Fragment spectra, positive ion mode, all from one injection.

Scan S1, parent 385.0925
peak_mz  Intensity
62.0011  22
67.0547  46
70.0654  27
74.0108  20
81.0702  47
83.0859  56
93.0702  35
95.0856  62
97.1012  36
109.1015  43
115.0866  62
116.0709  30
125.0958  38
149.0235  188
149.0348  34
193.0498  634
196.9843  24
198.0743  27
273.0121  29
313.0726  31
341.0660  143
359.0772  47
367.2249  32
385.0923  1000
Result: Possibly a dimer of the ion at 193.0498. By mass alone: 125.0958 C8H13O+, 115.0866 C5H11N2O+, 109.1015 C8H13+, 97.1012 C7H13+, 95.0856 C7H11+, 93.0702 C7H9+, 83.0859 C6H11+, 81.0702 C6H9+, 67.0547 C5H7+. Candidate ion formulas, none certain: C13H17N6O6S+ (93% of fragment height). Retention time: 4.6 min.

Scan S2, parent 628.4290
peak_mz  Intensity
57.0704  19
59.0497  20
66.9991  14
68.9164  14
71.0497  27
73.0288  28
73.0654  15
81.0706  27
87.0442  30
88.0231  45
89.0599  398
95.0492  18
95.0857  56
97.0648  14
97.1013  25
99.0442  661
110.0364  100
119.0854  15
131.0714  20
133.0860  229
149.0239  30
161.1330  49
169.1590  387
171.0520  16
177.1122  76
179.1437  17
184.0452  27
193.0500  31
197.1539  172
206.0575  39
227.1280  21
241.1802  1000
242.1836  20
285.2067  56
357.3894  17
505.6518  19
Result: By mass alone: 169.1590 C11H21O+, 133.0860 C6H13O3+, 99.0442 C5H7O2+, 95.0857 C7H11+, 89.0599 C4H9O2+. Often a marker: 133.0860 (polyethylene glycol unit), 89.0599 (polyethylene glycol unit); isomers are possible. Retention time: 4.7 min.

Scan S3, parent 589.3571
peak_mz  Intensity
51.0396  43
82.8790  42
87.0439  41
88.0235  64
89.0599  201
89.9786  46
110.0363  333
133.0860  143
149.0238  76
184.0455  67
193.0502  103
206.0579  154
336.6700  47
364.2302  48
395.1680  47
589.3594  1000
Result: By mass alone: 133.0860 C6H13O3+, 89.0599 C4H9O2+, 87.0439 C4H7O2+. Often a marker: 133.0860 (polyethylene glycol unit), 89.0599 (polyethylene glycol unit); isomers are possible. Retention time: 4.7 min.

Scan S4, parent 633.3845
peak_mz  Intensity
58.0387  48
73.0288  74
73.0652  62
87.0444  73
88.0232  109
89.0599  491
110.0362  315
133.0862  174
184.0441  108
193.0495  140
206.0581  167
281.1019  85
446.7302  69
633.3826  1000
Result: Candidate ion formulas, none certain: C32H57O12+ (76% of fragment height). Top candidate: [M+H]+ of C32H56O12. If C32H57O12+: fragments: 281.1019 C14H17O6+, 193.0495 C10H9O4+, 133.0862 C6H13O3+, 89.0599 C4H9O2+, 87.0444 C4H7O2+, 73.0652 C4H9O+, 73.0288 C3H5O2+. Retention time: 4.7 min.

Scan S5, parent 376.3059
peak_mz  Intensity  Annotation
70.0656  34
88.0759  60  C4H10NO+
132.1021  124  C6H14NO2+
194.1390  140  C8H20NO4+ (C12H22O lost)
226.2169  150  C14H28NO+ (C6H14O4 lost)
227.2005  26
270.2432  288  C16H32NO2+ (C4H10O3 lost)
314.2694  1000  C18H36NO3+ (C2H6O2 lost)
358.2953  59  C20H40NO4+ (H2O lost)
359.2001  12
376.3063  82  C20H42NO5+ (precursor)
Result: [M+H]+ of C20H41NO5; a weak lead is N,N-bis[2-(2-hydroxyethoxy)ethyl]dodecanamide, CCCCCCCCCCCC(=O)N(CCOCCO)CCOCCO or something close to it. Likely class: Fatty Acyls. Retention time: 4.8 min.
Chance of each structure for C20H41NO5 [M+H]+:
N,N-bis[2-(2-hydroxyethoxy)ethyl]dodecanamide, CCCCCCCCCCCC(=O)N(CCOCCO)CCOCCO (0.67)
other (0.33)

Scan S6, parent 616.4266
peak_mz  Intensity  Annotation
51.0399  24
58.0658  34
72.0812  62
74.0715  30
74.8886  25
78.8705  25
81.0700  36
87.0440  25
89.0600  221  C4H9O2+
95.0859  33
103.0976  28
110.0367  32
133.0860  119  C6H13O3+
185.1537  1000  C11H21O2+
214.1806  36
227.1286  40  C12H19O4+
344.7594  30
459.7167  32
Result: Tentatively CCCCCCCCC(=O)OCCOCCOCCOCCOCCOCCOCCOCCOCCOCCO (C29H58O12, [M+NH4]+). Likely class: Fatty Acyls. Retention time: 4.8 min.
Chance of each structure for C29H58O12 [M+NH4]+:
CCCCCCCCC(=O)OCCOCCOCCOCCOCCOCCOCCOCCOCCOCCO (0.61)
other (0.39)

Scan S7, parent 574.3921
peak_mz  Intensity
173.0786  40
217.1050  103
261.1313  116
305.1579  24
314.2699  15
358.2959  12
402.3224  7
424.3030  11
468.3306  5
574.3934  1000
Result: Candidate ion formulas, none certain: C28H57NNaO9+ (100% of fragment height). Retention time: 4.8 min.

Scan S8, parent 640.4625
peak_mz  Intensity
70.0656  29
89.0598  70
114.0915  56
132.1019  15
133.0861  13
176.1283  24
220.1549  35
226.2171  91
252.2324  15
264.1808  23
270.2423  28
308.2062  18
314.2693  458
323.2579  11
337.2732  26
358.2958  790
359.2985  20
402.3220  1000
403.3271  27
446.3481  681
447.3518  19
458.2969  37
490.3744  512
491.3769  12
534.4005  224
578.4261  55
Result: By mass alone: 114.0915 C6H12NO+, 89.0598 C4H9O2+. Candidate ion formulas, none certain: C32H66NO11+ (94% of fragment height). Retention time: 4.8 min.

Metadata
Species: Homo sapiens
Acquired on: Q Exactive
This injection: method: C18 reverse phase, positive ESI, Q Exactive; treatment: bacteriophage therapy with antibiotics; time: day 18; material: saliva swab; extract: methanol-water (4:1); clinical group: Staphylococcus aureus device infection
Study: Bacteriophage
Repository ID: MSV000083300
